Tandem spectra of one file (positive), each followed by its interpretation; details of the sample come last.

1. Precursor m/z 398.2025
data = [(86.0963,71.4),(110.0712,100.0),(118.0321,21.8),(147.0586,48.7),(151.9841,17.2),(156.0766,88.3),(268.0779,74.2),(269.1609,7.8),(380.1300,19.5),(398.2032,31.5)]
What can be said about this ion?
By mass alone: 156.0766 C6H10N3O2+, 110.0712 C5H8N3+, 86.0963 C5H12N+. No formula scored well. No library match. Retention time: 2.7 min.

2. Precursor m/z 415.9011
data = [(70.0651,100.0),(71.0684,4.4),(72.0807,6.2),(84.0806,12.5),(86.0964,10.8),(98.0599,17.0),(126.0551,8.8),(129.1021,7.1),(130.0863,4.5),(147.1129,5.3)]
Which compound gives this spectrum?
By mass alone: 147.1129 C6H15N2O2+, 129.1021 C6H13N2O+, 126.0551 C6H8NO2+, 98.0599 C5H8NO+, 86.0964 C5H12N+, 84.0806 C5H10N+, 72.0807 C4H10N+, 70.0651 C4H8N+. No formula scored well. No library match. Retention time: 3.0 min.

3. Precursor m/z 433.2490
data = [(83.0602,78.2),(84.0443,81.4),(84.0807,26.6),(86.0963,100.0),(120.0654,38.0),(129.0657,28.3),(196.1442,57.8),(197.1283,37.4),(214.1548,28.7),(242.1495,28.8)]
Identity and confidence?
Best ion formula, uncertain: C18H34N5O7+. The selected precursor is its M+1 isotope peak. Retention time: 3.0 min.

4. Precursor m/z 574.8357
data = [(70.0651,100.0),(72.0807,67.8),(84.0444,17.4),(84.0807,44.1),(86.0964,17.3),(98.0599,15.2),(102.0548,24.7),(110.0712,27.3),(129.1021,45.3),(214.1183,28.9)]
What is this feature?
By mass alone: 129.1021 C6H13N2O+, 110.0712 C5H8N3+, 102.0548 C4H8NO2+, 86.0964 C5H12N+, 84.0807 C5H10N+, 84.0444 C4H6NO+, 72.0807 C4H10N+, 70.0651 C4H8N+. No formula scored well. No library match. Retention time: 3.8 min.

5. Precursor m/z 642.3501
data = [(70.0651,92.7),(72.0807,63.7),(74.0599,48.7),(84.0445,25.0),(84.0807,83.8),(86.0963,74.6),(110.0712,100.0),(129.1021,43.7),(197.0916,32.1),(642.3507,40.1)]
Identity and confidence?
Best ion formula, uncertain: C32H52NO12+. The call may need more than this one scan. Retention time: 3.9 min.
Ranked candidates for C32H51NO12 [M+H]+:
C[N+](C)(C)CC(CC(=O)[O-])OC(=O)CCCCCCCCCCCCc1cc(O)cc(OC2OC(C(=O)O)C(O)C(O)C2O)c1 (in silico) (0.12)
something else (0.88)

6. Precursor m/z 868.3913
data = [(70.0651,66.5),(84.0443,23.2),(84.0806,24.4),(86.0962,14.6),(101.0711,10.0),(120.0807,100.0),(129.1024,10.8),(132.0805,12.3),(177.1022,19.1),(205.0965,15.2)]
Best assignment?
By mass alone: 132.0805 C9H10N+, 129.1024 C6H13N2O+, 120.0807 C8H10N+, 101.0711 C4H9N2O+, 86.0962 C5H12N+, 84.0806 C5H10N+, 84.0443 C4H6NO+, 70.0651 C4H8N+. No formula scored well. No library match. Retention time: 4.1 min.

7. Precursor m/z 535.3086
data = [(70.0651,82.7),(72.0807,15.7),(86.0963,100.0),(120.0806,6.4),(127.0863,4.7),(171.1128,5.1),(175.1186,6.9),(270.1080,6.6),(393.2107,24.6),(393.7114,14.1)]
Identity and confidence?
By mass alone: 171.1128 C8H15N2O2+, 120.0806 C8H10N+, 86.0963 C5H12N+, 72.0807 C4H10N+, 70.0651 C4H8N+. No formula scored well. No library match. Retention time: 4.2 min.

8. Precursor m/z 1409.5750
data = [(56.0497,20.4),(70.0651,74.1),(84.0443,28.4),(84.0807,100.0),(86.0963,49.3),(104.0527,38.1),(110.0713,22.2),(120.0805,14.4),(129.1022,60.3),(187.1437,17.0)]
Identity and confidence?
By mass alone: 129.1022 C6H13N2O+, 120.0805 C8H10N+, 110.0713 C5H8N3+, 86.0963 C5H12N+, 84.0807 C5H10N+, 84.0443 C4H6NO+, 70.0651 C4H8N+, 56.0497 C3H6N+. No formula scored well. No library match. Retention time: 4.4 min.

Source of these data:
Organism: Mus musculus
Mass spectrometer: Q Exactive
Extract: 70% methanol
Material: ileum
Study: BAAT knockout mouse metabolome
